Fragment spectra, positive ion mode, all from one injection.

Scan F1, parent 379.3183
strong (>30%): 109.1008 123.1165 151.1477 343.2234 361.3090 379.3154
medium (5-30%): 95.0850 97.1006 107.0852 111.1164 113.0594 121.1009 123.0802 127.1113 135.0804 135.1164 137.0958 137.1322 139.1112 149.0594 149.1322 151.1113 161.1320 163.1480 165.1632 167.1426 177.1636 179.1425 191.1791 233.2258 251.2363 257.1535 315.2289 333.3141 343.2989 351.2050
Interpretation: Losses from the precursor: H2O to 361.3090, 2 H2O to 343.2989, CH2O2 to 333.3141. By mass alone: 167.1426 C11H19O+, 165.1632 C12H21+, 163.1480 C12H19+, 161.1320 C12H17+, 151.1477 C11H19+, 151.1113 C10H15O+, 149.1322 C11H17+, 139.1112 C9H15O+, 137.1322 C10H17+, 137.0958 C9H13O+, 135.1164 C10H15+, 135.0804 C9H11O+, 127.1113 C8H15O+, 123.1165 C9H15+, 123.0802 C8H11O+, 121.1009 C9H13+, 113.0594 C6H9O2+, 111.1164 C8H15+, 109.1008 C8H13+, 107.0852 C8H11+, 97.1006 C7H13+, 95.0850 C7H11+. RT = 18.3 min

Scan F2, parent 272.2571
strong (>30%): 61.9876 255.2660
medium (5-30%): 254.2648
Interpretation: The ion is C16H34NO2+. Some main peaks are unassigned, so the spectrum may be mixed. RT = 18.0 min

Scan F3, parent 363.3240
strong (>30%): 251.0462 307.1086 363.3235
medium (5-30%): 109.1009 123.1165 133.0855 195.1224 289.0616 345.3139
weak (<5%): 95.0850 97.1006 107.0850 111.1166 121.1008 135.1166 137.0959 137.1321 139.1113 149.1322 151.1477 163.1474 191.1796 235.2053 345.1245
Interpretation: Best ion formula, uncertain: C24H43O2+. This ion alone may not settle the call. RT = 18.9 min

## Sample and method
Organism: Homo sapiens
MS platform: LTQ Orbitrap Velos
Study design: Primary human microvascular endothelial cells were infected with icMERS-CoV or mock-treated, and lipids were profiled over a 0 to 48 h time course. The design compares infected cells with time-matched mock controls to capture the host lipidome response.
Run details: time: 12 h; extract: MPLEx chloroform phase (lipids); material: primary human microvascular endothelial cells; method: lipidomics, positive mode, HSS T3 column, LTQ Orbitrap Velos; treatment: mock infection
Study: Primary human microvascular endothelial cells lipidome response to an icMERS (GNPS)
Keywords: omics, lipidomics, MERS-CoV
Accession: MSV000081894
